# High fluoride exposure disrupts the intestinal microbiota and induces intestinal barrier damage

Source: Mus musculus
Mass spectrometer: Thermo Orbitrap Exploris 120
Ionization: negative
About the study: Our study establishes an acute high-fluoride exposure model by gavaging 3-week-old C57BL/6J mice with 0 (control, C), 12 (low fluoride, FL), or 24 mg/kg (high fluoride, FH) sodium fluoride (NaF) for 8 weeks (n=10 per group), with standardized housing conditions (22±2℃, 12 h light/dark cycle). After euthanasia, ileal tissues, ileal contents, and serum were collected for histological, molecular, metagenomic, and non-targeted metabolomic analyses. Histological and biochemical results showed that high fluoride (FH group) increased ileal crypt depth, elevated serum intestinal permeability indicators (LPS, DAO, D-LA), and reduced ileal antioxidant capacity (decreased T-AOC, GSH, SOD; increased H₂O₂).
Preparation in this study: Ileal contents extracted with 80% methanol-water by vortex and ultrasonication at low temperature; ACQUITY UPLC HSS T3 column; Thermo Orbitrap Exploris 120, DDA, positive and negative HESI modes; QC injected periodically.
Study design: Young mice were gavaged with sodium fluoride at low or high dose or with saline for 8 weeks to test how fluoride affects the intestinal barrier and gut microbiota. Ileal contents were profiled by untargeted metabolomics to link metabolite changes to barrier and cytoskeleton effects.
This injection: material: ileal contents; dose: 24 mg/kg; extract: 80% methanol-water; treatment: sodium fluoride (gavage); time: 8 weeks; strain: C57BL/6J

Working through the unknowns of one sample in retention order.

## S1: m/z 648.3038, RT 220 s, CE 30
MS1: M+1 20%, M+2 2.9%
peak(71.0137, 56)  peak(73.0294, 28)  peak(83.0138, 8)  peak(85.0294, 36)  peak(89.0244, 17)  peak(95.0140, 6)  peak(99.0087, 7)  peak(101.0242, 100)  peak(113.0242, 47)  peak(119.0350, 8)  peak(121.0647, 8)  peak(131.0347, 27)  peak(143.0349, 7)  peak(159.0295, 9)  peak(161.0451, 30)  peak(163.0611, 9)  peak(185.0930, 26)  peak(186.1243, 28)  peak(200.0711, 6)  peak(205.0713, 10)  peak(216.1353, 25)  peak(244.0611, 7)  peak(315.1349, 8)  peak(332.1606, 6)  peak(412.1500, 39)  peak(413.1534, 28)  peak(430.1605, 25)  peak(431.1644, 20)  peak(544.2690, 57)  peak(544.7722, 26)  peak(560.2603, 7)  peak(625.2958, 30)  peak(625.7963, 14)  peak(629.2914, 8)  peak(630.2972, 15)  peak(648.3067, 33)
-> Low-mass fragments fit 163.0611 C6H11O5-, 161.0451 C6H9O5-, 159.0295 C6H7O5-, 143.0349 C6H7O4-, 131.0347 C5H7O4-, 119.0350 C4H7O4-, 113.0242 C5H5O3-, 101.0242 C4H5O3-, 99.0087 C4H3O3-, 95.0140 C5H3O2-, 89.0244 C3H5O3-, 85.0294 C4H5O2-, 83.0138 C4H3O2-, 73.0294 C3H5O2-, 71.0137 C3H3O2-.

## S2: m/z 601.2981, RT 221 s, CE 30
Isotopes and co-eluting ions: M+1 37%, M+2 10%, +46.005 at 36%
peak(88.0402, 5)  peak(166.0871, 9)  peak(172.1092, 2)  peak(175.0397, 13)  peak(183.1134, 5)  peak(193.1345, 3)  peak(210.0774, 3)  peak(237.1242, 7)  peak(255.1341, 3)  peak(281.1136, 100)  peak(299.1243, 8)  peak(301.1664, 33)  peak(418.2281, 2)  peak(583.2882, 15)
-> Precursor loses H2O to 583.2882. Low-mass fragments fit 166.0871 C9H12NO2-, 88.0402 C3H6NO2-.

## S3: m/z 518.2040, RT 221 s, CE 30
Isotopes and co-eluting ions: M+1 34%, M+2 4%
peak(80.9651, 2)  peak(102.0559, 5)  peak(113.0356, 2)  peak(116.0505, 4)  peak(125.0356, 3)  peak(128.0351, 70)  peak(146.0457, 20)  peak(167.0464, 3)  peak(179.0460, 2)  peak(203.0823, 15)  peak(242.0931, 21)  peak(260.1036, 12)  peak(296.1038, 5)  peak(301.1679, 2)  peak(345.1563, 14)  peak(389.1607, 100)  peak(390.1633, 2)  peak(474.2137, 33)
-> Best ion formula, uncertain: C27H28N5O6-.
Peaks:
474.2137 C26H28N5O4- (loss of CO2)
389.1607 C22H21N4O3-
345.1563 C17H21N4O4-
296.1038 C16H14N3O3-
260.1036 C13H14N3O3-
242.0931 C13H12N3O2-
203.0823 C11H11N2O2-
146.0457 C5H8NO4-
128.0351 C5H6NO3-
102.0559 C4H8NO2-
